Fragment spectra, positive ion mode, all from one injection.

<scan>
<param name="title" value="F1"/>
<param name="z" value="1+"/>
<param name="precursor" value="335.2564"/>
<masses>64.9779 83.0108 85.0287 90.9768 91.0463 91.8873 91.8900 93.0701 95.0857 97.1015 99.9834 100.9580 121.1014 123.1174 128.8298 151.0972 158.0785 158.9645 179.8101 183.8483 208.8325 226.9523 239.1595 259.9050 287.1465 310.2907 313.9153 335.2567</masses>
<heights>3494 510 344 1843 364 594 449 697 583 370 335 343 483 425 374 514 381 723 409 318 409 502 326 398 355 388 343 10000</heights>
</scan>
Ion formula probably C19H36NaO3+. A better scan would help confirm this. RT = 373 s

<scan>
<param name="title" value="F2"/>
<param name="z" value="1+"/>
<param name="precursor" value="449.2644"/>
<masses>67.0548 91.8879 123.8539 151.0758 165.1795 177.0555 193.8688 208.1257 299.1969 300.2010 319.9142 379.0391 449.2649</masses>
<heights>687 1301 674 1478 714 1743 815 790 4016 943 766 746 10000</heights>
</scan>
Low-mass fragments fit 151.0758 C9H11O2+, 67.0548 C5H7+. RT = 374 s

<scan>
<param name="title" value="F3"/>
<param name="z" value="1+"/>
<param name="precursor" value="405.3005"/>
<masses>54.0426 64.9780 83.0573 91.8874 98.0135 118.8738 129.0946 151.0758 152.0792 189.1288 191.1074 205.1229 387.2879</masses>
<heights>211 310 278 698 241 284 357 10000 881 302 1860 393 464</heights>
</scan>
[M+H]+ of C25H40O4; probably 11'-Carboxy-gamma-chromanol, Cc1c(O)cc2c(c1C)OC(C)(CCCC(C)CCCC(C)CCC(=O)O)CC2 or a near isomer. Class: Prenol lipids. RT = 374 s.
Peaks:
  151.0758: C9H11O2+
  191.1074: C12H15O2+
Chance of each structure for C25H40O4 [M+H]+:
  11'-Carboxy-gamma-chromanol, Cc1c(O)cc2c(c1C)OC(C)(CCCC(C)CCCC(C)CCC(=O)O)CC2, p=0.70
  none of these, p=0.30

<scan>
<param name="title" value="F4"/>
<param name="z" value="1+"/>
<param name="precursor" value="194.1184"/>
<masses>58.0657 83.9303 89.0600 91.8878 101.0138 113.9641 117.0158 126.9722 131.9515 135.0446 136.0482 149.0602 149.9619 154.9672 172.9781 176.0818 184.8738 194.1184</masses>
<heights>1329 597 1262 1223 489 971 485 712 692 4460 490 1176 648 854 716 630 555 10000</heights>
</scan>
The ion is C11H16NO2+. A better scan would help confirm this. RT = 375 s

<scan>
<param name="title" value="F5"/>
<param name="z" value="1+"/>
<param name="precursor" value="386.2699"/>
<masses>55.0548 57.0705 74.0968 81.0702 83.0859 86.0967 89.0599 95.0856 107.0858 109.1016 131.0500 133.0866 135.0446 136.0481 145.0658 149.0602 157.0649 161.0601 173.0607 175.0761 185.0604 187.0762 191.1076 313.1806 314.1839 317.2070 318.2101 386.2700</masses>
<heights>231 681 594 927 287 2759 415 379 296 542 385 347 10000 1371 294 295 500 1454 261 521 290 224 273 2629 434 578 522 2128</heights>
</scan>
[M+H]+ of C24H35NO3; a weak lead is CC(C)CNC(=O)C=CCCCCCCCCC=Cc1ccc2c(c1)OCO2 or something close to it. Class: Benzodioxoles. RT = 375 s.
Peaks:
  57.0705: C4H9+
  74.0968: C4H12N+
  81.0702: C6H9+
  86.0967: C5H12N+
  109.1016: C8H13+
  135.0446: C8H7O2+
  157.0649: C11H9O+
  161.0601: C10H9O2+
  175.0761: C11H11O2+
  313.1806: C20H25O3+
  386.2700: precursor
Chance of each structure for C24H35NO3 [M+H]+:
  CC(C)CNC(=O)C=CCCCCCCCCC=Cc1ccc2c(c1)OCO2, p=0.54
  none of these, p=0.46

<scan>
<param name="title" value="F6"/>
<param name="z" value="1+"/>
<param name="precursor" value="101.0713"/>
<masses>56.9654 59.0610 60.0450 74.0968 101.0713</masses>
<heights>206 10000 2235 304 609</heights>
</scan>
C4H9N2O+; most likely C4H8N2O as [M+H]+. No structure assigned. Class: Carboxylic acids and derivatives. RT = 376 s.
Peaks:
  59.0610: C2H7N2+
  60.0450: C2H6NO+
  101.0713: precursor
Chance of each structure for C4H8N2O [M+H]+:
  N-(1-aminoethylidene)acetamide, CC(=O)N=C(C)N, p=0.20
  N-(methyliminomethyl)acetamide, CN=CNC(C)=O, p=0.05
  none of these, p=0.75

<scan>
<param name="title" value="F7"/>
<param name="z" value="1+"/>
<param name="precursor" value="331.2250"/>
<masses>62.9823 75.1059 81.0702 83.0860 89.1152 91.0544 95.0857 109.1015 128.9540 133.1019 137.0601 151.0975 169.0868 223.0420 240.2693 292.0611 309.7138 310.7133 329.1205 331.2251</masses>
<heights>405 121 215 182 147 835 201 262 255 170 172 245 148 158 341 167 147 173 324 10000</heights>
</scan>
Ion formula probably C19H32NaO3+. This ion alone may not settle the call. RT = 377 s

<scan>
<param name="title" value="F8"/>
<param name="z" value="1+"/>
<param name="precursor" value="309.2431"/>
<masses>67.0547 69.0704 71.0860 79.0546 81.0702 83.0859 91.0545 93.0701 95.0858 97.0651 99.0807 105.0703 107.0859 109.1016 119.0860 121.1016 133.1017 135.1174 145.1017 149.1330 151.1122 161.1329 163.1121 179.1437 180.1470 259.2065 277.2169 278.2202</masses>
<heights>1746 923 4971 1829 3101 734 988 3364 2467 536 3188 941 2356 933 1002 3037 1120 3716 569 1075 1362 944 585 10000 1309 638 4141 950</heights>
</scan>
Tentatively the lipid FA 18:3;O methyl ester (C19H32O3, [M+H]+). RT = 377 s.
Peaks:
  67.0547: C5H7+
  69.0704: C5H9+
  71.0860: C5H11+
  79.0546: C6H7+
  81.0702: C6H9+
  83.0859: C6H11+
  91.0545: C7H7+
  93.0701: C7H9+
  95.0858: C7H11+
  97.0651: C6H9O+
  99.0807: C6H11O+
  105.0703: C8H9+
  107.0859: C8H11+
  109.1016: C8H13+
  119.0860: C9H11+
  121.1016: C9H13+
  133.1017: C10H13+
  135.1174: C10H15+
  145.1017: C11H13+
  149.1330: C11H17+
  151.1122: C10H15O+
  161.1329: C12H17+
  163.1121: C11H15O+
  179.1437: C12H19O+
  259.2065: C18H27O+
  277.2169: C18H29O2+

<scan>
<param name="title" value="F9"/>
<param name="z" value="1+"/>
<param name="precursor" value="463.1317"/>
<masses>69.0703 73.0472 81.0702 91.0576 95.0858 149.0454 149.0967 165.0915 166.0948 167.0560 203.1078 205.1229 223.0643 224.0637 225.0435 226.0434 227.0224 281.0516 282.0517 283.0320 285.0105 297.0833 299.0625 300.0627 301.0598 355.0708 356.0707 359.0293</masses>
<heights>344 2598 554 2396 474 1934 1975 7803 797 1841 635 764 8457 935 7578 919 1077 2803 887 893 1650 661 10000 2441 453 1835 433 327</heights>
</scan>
Low-mass fragments fit 149.0967 C10H13O+, 149.0454 C5H9O5+, 81.0702 C6H9+. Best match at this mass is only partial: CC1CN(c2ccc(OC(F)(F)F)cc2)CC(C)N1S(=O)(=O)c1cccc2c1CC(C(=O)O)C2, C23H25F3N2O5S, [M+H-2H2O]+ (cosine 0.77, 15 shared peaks). RT = 381 s

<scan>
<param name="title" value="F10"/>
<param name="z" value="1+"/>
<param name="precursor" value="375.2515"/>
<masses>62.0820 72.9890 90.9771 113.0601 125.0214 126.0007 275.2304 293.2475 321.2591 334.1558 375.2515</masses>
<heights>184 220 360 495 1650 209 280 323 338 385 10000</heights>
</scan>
Ion formula probably C21H36NaO4+. A better scan would help confirm this. RT = 382 s.
Peaks:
  72.9890: H2NaO3+
  113.0601: C6H9O2+
  125.0214: C4H6NaO3+
  293.2475: C19H33O2+
  375.2515: precursor

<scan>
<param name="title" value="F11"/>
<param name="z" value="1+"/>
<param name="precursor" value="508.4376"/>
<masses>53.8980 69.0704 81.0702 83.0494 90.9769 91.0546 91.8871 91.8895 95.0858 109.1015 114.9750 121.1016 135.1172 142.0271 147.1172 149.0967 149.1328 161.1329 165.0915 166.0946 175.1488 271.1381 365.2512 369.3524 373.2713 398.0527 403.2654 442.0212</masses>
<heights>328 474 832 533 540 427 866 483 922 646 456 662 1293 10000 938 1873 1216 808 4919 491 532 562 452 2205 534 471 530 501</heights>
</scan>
Low-mass fragments fit 165.0915 C10H13O2+, 161.1329 C12H17+, 149.1328 C11H17+, 149.0967 C10H13O+, 147.1172 C11H15+, 135.1172 C10H15+, 121.1016 C9H13+, 109.1015 C8H13+, 95.0858 C7H11+, 83.0494 C5H7O+, 81.0702 C6H9+. RT = 382 s

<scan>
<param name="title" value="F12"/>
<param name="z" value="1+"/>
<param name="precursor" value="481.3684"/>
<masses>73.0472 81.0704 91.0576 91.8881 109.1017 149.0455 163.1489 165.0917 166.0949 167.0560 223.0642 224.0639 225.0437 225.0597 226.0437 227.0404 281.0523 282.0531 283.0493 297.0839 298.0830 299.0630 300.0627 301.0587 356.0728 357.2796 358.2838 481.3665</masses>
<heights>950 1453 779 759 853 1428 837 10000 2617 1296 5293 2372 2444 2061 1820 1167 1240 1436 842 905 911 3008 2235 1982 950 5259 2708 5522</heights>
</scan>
Low-mass fragments fit 165.0917 C10H13O2+, 163.1489 C12H19+, 109.1017 C8H13+, 81.0704 C6H9+. RT = 383 s

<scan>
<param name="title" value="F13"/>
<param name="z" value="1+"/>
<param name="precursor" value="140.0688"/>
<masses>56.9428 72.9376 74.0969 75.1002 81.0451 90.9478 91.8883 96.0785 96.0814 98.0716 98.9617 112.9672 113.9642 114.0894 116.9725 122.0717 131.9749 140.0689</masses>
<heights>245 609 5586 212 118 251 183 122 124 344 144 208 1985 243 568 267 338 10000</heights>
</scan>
Low-mass fragments fit 98.0716 C4H8N3+. RT = 383 s

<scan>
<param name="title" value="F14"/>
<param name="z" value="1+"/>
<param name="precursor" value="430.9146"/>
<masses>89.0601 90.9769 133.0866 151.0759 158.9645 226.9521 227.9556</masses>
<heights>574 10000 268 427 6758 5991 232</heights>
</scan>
Reads as salt cluster ion (C6H6O12Na7+). RT = 384 s

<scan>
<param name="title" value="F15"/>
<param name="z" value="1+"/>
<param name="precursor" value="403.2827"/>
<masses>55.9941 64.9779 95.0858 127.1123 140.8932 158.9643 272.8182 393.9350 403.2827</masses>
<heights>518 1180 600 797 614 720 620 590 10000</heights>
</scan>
The ion is C23H40NaO4+. This ion alone may not settle the call. RT = 384 s

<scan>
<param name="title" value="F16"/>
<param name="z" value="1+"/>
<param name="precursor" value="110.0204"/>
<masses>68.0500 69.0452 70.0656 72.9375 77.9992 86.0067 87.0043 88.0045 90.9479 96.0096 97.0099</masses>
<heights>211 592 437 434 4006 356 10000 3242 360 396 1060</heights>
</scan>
Reads as magnesium adduct ion (MgC2H4N3O+). RT = 384 s

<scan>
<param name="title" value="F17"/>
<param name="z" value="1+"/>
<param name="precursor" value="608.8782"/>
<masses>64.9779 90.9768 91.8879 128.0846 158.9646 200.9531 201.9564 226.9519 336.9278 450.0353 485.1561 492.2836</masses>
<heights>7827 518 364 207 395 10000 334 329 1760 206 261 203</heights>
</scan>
Likely inorganic or metal-containing ion. RT = 385 s

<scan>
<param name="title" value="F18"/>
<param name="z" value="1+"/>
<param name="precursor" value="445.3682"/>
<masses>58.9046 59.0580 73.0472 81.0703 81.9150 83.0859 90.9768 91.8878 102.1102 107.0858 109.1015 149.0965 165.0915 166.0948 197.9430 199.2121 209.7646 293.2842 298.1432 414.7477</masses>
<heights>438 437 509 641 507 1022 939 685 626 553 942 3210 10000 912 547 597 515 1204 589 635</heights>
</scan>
C29H49O3+; most likely C29H48O3 as [M+H]+. No structure assigned. Class: Prenol lipids. A better scan would help confirm this. RT = 385 s.
Peaks:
  81.0703: C6H9+
  83.0859: C6H11+
  107.0858: C8H11+
  109.1015: C8H13+
  149.0965: C10H13O+
  165.0915: C10H13O2+
  293.2842: C20H37O+

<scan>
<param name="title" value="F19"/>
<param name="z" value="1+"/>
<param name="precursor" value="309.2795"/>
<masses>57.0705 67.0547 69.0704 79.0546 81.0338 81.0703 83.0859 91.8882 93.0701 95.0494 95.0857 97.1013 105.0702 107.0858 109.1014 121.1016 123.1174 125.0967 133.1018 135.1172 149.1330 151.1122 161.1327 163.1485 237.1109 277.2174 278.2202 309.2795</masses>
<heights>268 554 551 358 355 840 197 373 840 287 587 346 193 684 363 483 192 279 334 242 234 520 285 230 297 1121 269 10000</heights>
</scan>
The ion is C20H37O2+. RT = 385 s.
Peaks:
  57.0705: C4H9+
  67.0547: C5H7+
  69.0704: C5H9+
  79.0546: C6H7+
  81.0338: C5H5O+
  81.0703: C6H9+
  83.0859: C6H11+
  93.0701: C7H9+
  95.0494: C6H7O+
  95.0857: C7H11+
  97.1013: C7H13+
  105.0702: C8H9+
  107.0858: C8H11+
  109.1014: C8H13+
  121.1016: C9H13+
  123.1174: C9H15+
  125.0967: C8H13O+
  133.1018: C10H13+
  135.1172: C10H15+
  149.1330: C11H17+
  151.1122: C10H15O+
  161.1327: C12H17+
  163.1485: C12H19+
  309.2795: precursor

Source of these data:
Sample origin: Homo sapiens
Instrument: Q Exactive
Preparation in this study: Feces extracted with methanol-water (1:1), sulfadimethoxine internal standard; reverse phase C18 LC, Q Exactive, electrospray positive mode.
Sample metadata: treatment: vegan diet; material form: aqueous; material: feces; extract: methanol-water (1:1); method: Q Exactive, C18 reverse phase, positive mode
Dataset: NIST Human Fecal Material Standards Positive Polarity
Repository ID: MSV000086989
